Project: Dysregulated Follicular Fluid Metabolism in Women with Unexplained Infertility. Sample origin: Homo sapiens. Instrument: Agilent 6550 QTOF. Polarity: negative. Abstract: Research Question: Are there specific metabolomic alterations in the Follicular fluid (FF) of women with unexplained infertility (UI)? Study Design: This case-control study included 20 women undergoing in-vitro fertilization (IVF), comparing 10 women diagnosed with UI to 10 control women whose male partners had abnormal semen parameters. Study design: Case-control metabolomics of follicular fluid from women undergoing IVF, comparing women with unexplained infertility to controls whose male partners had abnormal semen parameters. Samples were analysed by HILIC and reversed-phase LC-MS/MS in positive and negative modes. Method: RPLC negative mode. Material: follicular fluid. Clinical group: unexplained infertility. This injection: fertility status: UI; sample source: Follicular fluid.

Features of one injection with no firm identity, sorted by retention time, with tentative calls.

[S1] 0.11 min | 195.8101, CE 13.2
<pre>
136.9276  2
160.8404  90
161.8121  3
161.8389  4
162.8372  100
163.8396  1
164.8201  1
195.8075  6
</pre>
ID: Likely inorganic or metal-containing ion.

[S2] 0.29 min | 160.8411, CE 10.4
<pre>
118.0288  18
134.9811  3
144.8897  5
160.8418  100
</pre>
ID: Likely inorganic or metal-containing ion. A better scan would help confirm this.

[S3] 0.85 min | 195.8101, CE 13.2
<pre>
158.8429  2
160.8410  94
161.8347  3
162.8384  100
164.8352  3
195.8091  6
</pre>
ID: Likely inorganic or metal-containing ion.

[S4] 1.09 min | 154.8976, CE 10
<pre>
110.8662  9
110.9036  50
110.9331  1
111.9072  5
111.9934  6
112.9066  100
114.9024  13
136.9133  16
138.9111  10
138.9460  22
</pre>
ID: Likely inorganic or metal-containing ion.

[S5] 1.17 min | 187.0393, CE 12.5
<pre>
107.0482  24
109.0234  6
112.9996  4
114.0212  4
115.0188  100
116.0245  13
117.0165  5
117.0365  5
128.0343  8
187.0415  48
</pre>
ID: Ranked ion formulas (unconfirmed): C11H7O3- (score 0.31, explains 21%).

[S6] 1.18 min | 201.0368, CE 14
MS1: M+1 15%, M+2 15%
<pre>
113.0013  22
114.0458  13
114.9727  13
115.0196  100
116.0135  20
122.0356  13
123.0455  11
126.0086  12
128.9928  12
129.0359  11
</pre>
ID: No annotation.

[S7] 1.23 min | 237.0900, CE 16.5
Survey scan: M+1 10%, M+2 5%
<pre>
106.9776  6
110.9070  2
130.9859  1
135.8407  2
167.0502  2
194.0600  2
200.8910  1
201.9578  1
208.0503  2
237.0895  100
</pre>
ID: Best ion formula, uncertain: C8H17N2O4S-. A better scan would help confirm this.

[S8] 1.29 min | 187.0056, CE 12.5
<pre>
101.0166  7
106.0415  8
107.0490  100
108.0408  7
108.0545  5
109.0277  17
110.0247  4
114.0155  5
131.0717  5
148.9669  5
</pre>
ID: Tentatively p-Cresol sulfate, Cc1ccc(OS(=O)(=O)O)cc1 (C7H8O4S, [M-H]-). The call may need more than this one scan.
Peak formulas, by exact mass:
107.0490 C7H7O-
109.0277 C6H5O2-
Candidates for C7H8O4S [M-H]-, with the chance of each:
58% p-Cresol sulfate, Cc1ccc(OS(=O)(=O)O)cc1
42% not listed

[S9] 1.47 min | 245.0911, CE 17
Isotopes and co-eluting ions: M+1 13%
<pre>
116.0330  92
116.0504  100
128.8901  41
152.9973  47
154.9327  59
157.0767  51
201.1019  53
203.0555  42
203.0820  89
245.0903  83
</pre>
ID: C13H13N2O3-; most likely C13H14N2O3 as [M-H]-. No structure assigned. Some main peaks are unassigned, so the spectrum may be mixed.

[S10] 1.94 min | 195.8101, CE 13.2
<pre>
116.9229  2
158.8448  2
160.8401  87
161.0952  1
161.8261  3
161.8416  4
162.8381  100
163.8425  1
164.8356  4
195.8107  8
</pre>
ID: Likely inorganic or metal-containing ion.

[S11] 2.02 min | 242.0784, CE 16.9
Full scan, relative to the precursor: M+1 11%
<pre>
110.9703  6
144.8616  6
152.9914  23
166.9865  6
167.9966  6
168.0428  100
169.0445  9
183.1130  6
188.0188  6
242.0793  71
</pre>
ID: Best ion formula, uncertain: C7H17NO6P-.

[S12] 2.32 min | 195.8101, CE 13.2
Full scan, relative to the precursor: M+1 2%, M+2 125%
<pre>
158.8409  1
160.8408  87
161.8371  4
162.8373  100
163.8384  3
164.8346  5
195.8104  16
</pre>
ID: Likely inorganic or metal-containing ion.

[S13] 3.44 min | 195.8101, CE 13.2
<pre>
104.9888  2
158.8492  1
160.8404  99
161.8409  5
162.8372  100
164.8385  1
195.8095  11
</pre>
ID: Likely inorganic or metal-containing ion.

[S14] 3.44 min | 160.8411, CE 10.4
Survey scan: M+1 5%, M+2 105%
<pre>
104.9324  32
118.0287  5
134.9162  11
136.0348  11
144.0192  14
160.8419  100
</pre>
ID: Likely inorganic or metal-containing ion. A better scan would help confirm this.

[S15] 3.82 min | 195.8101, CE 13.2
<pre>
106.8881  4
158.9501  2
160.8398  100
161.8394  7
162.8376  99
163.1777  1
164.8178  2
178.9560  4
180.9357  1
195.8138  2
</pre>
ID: Likely inorganic or metal-containing ion.

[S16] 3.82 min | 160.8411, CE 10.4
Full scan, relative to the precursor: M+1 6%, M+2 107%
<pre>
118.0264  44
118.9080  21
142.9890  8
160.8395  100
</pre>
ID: Likely inorganic or metal-containing ion. A better scan would help confirm this.

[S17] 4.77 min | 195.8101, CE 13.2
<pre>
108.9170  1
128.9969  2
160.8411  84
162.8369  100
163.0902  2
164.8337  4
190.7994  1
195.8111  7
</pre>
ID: Likely inorganic or metal-containing ion.

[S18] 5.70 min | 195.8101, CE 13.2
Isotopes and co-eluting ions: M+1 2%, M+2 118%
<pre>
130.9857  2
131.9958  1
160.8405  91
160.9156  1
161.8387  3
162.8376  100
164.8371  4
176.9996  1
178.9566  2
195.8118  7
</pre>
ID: Likely inorganic or metal-containing ion.

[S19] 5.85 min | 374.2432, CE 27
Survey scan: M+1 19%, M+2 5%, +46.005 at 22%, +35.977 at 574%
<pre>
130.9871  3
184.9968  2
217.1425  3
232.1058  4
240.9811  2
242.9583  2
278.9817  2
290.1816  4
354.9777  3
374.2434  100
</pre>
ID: Best ion formula, uncertain: C21H32N3O3-. Another ion of the same compound would help confirm this.

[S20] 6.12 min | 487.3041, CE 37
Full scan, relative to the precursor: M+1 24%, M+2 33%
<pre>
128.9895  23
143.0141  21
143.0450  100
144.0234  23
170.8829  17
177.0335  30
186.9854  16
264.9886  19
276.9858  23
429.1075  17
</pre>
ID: Unknown.

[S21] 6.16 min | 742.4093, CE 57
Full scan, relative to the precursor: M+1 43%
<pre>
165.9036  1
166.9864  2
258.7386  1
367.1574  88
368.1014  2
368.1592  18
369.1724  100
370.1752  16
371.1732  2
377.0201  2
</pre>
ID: Ranked ion formulas (unconfirmed): C34H65NO14P- (score 0.71, explains 91%).

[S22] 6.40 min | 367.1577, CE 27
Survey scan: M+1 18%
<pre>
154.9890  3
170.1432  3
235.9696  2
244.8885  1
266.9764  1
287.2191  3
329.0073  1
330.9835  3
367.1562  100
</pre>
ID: Best ion formula, uncertain: C19H27O5S-. A better scan would help confirm this.

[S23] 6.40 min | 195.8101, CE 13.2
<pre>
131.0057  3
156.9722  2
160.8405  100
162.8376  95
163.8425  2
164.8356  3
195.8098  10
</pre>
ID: Likely inorganic or metal-containing ion.

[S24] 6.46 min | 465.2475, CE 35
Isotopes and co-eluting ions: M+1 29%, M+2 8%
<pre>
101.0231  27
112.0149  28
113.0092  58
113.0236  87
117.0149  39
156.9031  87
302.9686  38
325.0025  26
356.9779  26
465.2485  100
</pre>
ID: Best ion formula, uncertain: C25H37O8-. A better scan would help confirm this. Some main peaks are unassigned, so the spectrum may be mixed.

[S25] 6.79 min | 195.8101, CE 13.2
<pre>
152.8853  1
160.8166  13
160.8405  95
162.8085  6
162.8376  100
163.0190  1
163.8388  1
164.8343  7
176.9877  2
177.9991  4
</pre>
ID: Likely inorganic or metal-containing ion.

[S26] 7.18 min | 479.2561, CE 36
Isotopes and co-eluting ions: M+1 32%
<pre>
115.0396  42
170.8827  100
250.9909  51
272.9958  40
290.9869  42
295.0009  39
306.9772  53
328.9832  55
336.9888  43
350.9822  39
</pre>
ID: Unassigned.

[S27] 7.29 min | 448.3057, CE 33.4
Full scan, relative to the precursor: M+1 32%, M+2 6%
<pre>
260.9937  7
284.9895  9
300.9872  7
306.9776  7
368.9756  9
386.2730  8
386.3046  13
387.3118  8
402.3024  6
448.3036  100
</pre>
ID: Best ion formula, uncertain: C26H42NO5-. A better scan would help confirm this.

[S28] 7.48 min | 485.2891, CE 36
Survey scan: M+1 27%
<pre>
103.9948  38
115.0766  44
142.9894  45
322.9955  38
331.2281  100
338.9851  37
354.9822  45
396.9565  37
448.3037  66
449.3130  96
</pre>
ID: Best ion formula, uncertain: C29H41O6-. Another ion of the same compound would help confirm this. Some main peaks are unassigned, so the spectrum may be mixed.

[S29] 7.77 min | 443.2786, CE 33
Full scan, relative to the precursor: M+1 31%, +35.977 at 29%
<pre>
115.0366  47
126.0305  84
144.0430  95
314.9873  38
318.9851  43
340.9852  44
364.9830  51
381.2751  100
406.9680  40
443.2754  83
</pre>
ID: Best ion formula, uncertain: C27H39O5-. A better scan would help confirm this. Some main peaks are unassigned, so the spectrum may be mixed.

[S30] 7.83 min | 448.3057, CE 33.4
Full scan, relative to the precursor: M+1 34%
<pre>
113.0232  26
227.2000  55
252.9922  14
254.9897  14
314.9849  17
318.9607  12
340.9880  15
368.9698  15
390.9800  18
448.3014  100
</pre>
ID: Best ion formula, uncertain: C26H42NO5-. A better scan would help confirm this.
